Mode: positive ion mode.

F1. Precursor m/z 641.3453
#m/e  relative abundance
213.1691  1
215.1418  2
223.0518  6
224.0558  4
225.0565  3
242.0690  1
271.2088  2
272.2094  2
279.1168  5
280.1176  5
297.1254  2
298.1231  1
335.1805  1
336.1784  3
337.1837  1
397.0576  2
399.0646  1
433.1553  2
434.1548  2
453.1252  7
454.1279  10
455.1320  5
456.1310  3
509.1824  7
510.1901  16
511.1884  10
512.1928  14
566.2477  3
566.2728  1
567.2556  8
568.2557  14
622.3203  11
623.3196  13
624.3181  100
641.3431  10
Precursor loses NH3 to 624.3181. Candidate ion formulas, none certain: C35H49N2O9+ (score 0.09, explains 63%). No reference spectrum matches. tR 285 s.

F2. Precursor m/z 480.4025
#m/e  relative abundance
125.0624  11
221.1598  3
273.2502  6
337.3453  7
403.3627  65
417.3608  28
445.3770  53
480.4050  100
Ion formula probably C29H54NO4+. A better scan would help confirm this. tR 295 s.

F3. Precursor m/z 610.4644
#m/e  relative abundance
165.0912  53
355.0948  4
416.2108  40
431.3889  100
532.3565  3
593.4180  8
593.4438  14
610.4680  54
[M+NH4]+ of C35H60O7; a weak lead is Cc1c(C)c2c(c(C)c1OC1OC(CO)C(O)C(O)C1O)CCC(C)(CCCC(C)CCCC(C)CCCC(C)C)O2 or something close to it. Confidence 0.66. tR 299 s.
Candidates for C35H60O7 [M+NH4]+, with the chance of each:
Cc1c(C)c2c(c(C)c1OC1OC(CO)C(O)C(O)C1O)CCC(C)(CCCC(C)CCCC(C)CCCC(C)C)O2, p=0.66
Cc1c(C)c2c(c(C)c1OC1OC(C(O)CO)C(O)C1O)CCC(C)(CCCC(C)CCCC(C)CCCC(C)C)O2, p=0.05
something else, p=0.29
Peak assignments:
165.0912 C10H13O2+
431.3889 C29H51O2+
593.4438 C35H61O7+ loss of NH3
610.4680 C35H64NO7+ precursor

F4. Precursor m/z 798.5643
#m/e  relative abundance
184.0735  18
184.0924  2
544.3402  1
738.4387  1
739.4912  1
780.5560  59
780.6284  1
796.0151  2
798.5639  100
Probably PC 36:4;O, C44H80NO9P, as [M+H]+. A better scan would help confirm this. Confidence 0.78. tR 296 s.
Peak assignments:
184.0735 C5H15NO4P+
780.5560 C44H79NO8P+ loss of H2O
798.5639 C44H81NO9P+ precursor

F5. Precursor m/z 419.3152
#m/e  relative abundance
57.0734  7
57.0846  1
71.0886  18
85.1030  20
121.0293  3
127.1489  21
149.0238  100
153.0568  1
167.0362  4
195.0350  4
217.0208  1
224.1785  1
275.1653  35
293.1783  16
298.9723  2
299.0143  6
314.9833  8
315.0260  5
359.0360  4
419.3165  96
Likely formula C26H42O4 ([M+H]+, ion C26H43O4+). A better scan would help confirm this. Confidence 0.72. tR 292 s.
Candidates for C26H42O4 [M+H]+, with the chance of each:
Diisononyl phthalate, CC(C)CCCCCCOC(=O)c1ccccc1C(=O)OCCCCCCC(C)C, p=0.27
Dinonyl phthalate, CCCCCCCCCOC(=O)c1ccccc1C(=O)OCCCCCCCCC, p=0.05
bis(2,6-dimethylheptan-2-yl) benzene-1,2-dicarboxylate, CC(C)CCCC(C)(C)OC(=O)c1ccccc1C(=O)OC(C)(C)CCCC(C)C, p=0.04
Octyl decyl phthalate, CCCCCCCCCCOC(=O)c1ccccc1C(=O)OCCCCCCCC, p=0.04
bis(2,6-dimethylheptan-2-yl) benzene-1,4-dicarboxylate, CC(C)CCCC(C)(C)OC(=O)c1ccc(C(=O)OC(C)(C)CCCC(C)C)cc1, p=0.03
something else, p=0.57
Peak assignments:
127.1489 C9H19+
149.0238 C8H5O3+
275.1653 C17H23O3+
419.3165 C26H43O4+ precursor

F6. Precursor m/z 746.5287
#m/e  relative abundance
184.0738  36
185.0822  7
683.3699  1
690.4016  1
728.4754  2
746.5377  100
Probably PC 32:2;O, C40H76NO9P, as [M+H]+. A better scan would help confirm this. Confidence 0.74. tR 300 s.
Peak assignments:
184.0738 C5H15NO4P+
746.5377 C40H77NO9P+ precursor

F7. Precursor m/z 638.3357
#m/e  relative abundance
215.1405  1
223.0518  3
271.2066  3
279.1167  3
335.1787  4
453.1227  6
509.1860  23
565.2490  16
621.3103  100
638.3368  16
Ion formula probably C33H54NO7P2+. Confidence 0.59. tR 290 s.
Candidates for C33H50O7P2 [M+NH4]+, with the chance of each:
CC(C)(C)c1ccc(OP2OCC3(CO2)COP(=O)(Oc2ccc(C(C)(C)C)cc2C(C)(C)C)OC3)c(C(C)(C)C)c1, p=0.39
something else, p=0.61
Peak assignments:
453.1227 C21H27O7P2+
509.1860 C25H35O7P2+
565.2490 C29H43O7P2+ loss of C4H11N
621.3103 C33H51O7P2+ loss of NH3
638.3368 C33H54NO7P2+ precursor

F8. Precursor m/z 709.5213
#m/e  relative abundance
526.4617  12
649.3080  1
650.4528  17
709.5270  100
A weak lead: SM 33:2;O2, C38H75N2O6P, [M+Na]+. A better scan would help confirm this. Confidence 0.69. tR 298 s.
Peak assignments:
650.4528 C35H66NNaO6P+ loss of C3H9N
709.5270 C38H75N2NaO6P+ precursor

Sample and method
Source given for the study: Homo sapiens/Rattus norvegicus
Study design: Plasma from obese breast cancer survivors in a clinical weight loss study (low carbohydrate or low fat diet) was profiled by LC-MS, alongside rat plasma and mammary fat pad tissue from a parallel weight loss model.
Method: QTOF positive mode
Title: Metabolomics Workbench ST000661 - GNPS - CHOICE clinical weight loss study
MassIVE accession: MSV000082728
